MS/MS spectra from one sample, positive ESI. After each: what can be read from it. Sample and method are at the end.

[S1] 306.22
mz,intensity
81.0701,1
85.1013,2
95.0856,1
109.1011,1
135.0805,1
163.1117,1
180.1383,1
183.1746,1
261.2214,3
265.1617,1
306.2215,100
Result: Low-mass fragments fit 109.1011 C8H13+, 95.0856 C7H11+, 85.1013 C6H13+, 81.0701 C6H9+. Elutes at 9.5 min.

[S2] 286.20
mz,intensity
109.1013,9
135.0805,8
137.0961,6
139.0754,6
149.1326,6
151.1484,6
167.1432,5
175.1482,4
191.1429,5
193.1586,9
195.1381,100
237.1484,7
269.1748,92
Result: Low-mass fragments fit 151.1484 C11H19+, 149.1326 C11H17+, 137.0961 C9H13O+, 109.1013 C8H13+. Elutes at 9.8 min.

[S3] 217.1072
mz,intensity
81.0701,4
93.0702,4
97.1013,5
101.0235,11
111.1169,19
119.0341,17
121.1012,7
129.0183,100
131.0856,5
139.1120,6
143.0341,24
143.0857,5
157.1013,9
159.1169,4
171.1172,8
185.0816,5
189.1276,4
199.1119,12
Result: Low-mass fragments fit 143.0341 C6H7O4+, 139.1120 C9H15O+, 129.0183 C5H5O4+, 119.0341 C4H7O4+, 111.1169 C8H15+, 101.0235 C4H5O3+. Elutes at 9.8 min.

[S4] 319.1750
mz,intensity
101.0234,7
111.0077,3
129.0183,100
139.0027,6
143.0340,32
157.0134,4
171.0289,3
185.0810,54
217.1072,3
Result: Low-mass fragments fit 143.0340 C6H7O4+, 129.0183 C5H5O4+, 101.0234 C4H5O3+. Elutes at 9.8 min.

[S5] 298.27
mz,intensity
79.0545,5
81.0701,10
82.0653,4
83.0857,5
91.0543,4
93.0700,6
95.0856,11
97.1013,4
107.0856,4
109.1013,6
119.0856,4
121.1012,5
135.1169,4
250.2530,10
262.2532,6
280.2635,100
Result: Low-mass fragments fit 95.0856 C7H11+, 93.0700 C7H9+, 81.0701 C6H9+, 79.0545 C6H7+. Elutes at 9.7 min.

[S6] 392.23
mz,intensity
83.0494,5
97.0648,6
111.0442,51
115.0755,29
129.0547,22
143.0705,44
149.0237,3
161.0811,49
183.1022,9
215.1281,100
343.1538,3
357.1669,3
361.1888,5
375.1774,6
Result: Low-mass fragments fit 161.0811 C7H13O4+, 143.0705 C7H11O3+, 129.0547 C6H9O3+, 115.0755 C6H11O2+, 111.0442 C6H7O2+, 97.0648 C6H9O+, 83.0494 C5H7O+. Elutes at 9.5 min.

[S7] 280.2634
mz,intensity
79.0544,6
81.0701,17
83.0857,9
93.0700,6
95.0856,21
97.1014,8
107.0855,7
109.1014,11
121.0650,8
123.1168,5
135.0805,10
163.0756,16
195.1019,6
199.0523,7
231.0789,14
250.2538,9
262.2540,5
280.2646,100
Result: Low-mass fragments fit 123.1168 C9H15+, 109.1014 C8H13+, 107.0855 C8H11+, 97.1014 C7H13+, 95.0856 C7H11+, 93.0700 C7H9+, 83.0857 C6H11+, 81.0701 C6H9+, 79.0544 C6H7+. Elutes at 9.7 min.

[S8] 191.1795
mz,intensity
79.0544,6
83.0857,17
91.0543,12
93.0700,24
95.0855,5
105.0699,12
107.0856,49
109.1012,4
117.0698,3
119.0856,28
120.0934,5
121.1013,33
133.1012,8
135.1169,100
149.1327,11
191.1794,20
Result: Low-mass fragments fit 149.1327 C11H17+, 135.1169 C10H15+, 133.1012 C10H13+, 121.1013 C9H13+, 119.0856 C9H11+, 107.0856 C8H11+, 105.0699 C8H9+, 93.0700 C7H9+, 91.0543 C7H7+, 83.0857 C6H11+, 79.0544 C6H7+. Elutes at 9.6 min.

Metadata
Source given for the study: Coral reef
Material: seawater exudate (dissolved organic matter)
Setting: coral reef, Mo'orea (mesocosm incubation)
Study: IIN - Coral Reef Metabolites Moorea
